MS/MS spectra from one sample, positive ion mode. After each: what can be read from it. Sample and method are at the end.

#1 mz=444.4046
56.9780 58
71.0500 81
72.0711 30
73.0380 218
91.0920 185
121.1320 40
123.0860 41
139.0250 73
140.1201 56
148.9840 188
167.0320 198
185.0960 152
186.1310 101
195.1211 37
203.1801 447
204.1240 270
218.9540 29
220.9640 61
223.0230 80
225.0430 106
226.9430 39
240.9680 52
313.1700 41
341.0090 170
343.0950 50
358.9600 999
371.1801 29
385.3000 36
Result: Ion formula probably C26H54NO4+. Much of the strong signal is not assigned to this ion. Elutes at 7.2 min.

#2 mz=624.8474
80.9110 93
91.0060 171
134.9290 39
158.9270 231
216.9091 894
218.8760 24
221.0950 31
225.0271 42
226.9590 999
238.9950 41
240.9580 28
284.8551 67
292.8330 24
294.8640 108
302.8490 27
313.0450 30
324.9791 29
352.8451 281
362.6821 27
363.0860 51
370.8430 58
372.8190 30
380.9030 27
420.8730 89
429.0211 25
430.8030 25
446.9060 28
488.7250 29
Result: Reads as inorganic or metal-containing ion. (p = 0.65). Elutes at 7.3 min.

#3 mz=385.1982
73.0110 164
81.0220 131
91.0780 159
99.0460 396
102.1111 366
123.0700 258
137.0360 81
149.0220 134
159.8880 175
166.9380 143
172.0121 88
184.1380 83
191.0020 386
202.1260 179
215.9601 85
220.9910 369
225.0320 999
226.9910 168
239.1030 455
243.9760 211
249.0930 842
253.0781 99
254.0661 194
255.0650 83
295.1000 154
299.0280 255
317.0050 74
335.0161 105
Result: Ion formula probably C21H30NaO5+. Much of the strong signal is not assigned to this ion. Elutes at 7.3 min.

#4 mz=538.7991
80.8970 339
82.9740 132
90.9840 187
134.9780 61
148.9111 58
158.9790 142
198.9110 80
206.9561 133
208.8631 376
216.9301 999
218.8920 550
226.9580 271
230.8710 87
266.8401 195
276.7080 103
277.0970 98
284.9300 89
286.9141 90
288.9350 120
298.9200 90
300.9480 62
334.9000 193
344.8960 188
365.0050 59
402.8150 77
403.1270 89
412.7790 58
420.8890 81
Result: Reads as inorganic or metal-containing ion. (p = 0.65). Elutes at 7.3 min.

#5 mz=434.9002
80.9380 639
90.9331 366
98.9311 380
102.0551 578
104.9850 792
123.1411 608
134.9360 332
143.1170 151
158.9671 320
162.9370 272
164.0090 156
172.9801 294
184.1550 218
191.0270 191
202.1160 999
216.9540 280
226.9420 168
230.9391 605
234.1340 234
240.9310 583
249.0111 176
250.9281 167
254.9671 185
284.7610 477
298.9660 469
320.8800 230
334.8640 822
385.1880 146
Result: Reads as inorganic or metal-containing ion. (p = 0.65). Elutes at 7.3 min.

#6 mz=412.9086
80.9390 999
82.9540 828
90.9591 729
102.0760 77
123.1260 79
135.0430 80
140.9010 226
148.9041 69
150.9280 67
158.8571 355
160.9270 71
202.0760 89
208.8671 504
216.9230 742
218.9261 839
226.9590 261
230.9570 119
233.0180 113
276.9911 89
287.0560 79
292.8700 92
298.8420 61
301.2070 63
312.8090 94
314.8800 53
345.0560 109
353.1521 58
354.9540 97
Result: Reads as inorganic or metal-containing ion. (p = 0.65). Elutes at 7.2 min.

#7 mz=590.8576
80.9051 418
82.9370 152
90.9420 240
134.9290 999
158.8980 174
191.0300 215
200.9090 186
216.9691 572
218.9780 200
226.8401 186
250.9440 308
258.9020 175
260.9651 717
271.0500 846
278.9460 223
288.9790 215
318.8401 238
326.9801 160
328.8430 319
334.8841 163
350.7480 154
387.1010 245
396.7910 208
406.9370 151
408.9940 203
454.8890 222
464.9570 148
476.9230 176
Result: Reads as inorganic or metal-containing ion. (p = 0.65). Elutes at 7.2 min.

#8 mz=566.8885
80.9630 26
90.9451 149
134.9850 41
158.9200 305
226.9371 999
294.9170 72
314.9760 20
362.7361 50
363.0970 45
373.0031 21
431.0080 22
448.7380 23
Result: Reads as inorganic or metal-containing ion. (p = 0.65). Elutes at 7.3 min.

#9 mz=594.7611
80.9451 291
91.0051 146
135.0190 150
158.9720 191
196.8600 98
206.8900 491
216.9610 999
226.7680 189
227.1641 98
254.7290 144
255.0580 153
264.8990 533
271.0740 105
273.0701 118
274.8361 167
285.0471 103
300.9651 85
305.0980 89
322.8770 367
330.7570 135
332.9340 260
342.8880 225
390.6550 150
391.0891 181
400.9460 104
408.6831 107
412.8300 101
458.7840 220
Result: Reads as inorganic or metal-containing ion. (p = 0.65). Elutes at 7.3 min.

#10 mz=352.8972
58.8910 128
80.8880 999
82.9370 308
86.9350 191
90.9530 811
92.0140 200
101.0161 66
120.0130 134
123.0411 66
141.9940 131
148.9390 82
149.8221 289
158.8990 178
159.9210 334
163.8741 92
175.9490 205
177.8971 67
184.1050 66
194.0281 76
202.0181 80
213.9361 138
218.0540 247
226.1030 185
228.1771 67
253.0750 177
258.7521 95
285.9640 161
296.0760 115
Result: Reads as inorganic or metal-containing ion. A better scan would help confirm this. (p = 0.78). Elutes at 7.2 min.

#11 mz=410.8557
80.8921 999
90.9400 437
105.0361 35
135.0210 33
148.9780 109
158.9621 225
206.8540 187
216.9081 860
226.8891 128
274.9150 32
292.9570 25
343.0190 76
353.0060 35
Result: Reads as inorganic or metal-containing ion. (p = 0.65). Elutes at 7.3 min.

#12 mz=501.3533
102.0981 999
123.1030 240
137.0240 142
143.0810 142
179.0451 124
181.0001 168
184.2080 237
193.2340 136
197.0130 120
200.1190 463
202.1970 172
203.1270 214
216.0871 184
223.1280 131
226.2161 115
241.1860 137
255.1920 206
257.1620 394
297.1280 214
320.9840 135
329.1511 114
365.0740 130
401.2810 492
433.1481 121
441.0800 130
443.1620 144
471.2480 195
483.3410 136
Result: Neutral losses: H2O to 483.3410. No formula scored well. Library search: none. Elutes at 7.3 min.

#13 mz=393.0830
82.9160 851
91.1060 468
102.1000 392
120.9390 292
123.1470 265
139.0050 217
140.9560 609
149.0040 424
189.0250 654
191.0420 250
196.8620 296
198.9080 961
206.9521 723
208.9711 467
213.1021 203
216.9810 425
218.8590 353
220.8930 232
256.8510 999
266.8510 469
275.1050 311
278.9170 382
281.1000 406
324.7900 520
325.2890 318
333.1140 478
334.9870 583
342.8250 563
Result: Reads as inorganic or metal-containing ion. A better scan would help confirm this. (p = 0.77). Elutes at 7.3 min.

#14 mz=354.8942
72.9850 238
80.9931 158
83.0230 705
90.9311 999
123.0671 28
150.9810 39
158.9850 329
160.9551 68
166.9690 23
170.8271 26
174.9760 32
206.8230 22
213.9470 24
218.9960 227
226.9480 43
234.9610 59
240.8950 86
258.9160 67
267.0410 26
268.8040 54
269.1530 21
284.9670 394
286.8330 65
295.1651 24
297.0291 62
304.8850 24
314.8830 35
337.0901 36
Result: Reads as inorganic or metal-containing ion. (p = 0.65). Elutes at 7.3 min.

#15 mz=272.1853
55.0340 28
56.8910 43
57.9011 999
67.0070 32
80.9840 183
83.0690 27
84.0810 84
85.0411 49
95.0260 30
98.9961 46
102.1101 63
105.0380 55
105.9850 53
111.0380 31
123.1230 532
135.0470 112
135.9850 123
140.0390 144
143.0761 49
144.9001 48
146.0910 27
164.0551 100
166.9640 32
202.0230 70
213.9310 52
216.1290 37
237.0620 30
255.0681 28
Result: Ion formula C14H26NO4+; adduct and structure open. A better scan would help confirm this. Much of the strong signal is not assigned to this ion. Elutes at 7.2 min.

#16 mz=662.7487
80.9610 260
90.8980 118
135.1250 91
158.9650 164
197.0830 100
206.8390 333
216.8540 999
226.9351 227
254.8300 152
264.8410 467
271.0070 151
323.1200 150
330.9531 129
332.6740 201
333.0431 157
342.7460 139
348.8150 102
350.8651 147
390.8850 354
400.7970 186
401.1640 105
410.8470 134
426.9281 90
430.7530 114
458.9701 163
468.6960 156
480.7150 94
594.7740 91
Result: Reads as inorganic or metal-containing ion. (p = 0.65). Elutes at 7.2 min.

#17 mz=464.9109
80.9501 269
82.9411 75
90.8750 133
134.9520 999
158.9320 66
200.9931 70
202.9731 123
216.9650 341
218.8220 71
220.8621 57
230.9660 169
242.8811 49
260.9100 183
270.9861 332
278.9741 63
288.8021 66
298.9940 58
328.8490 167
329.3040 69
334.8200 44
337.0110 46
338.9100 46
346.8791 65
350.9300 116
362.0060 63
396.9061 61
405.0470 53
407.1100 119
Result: Reads as inorganic or metal-containing ion. (p = 0.65). Elutes at 7.3 min.

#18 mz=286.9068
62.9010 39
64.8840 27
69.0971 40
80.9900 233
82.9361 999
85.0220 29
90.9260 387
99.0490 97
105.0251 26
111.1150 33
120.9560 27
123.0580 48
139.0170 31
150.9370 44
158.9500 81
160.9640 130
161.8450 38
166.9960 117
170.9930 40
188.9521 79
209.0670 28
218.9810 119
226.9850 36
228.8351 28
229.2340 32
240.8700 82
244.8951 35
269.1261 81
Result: Reads as inorganic or metal-containing ion. A better scan would help confirm this. (p = 0.78). Elutes at 7.3 min.

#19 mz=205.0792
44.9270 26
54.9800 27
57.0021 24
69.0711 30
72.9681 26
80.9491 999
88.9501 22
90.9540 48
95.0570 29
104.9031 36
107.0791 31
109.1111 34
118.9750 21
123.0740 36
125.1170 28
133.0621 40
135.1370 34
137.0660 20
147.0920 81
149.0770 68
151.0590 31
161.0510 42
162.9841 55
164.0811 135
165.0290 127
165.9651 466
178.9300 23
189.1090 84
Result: Ion formula probably C11H13N2S+. A better scan would help confirm this. Much of the strong signal is not assigned to this ion. Elutes at 7.2 min.

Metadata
Sample origin: Homo sapiens
Instrument: Orbitrap Eclipse
Method: MS/MS in quadrupole linear ion trap
Material: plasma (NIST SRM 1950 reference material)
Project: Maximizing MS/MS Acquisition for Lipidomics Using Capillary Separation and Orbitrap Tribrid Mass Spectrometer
Tags: lipidomics, nanoLC, tribrid instrument
Accession: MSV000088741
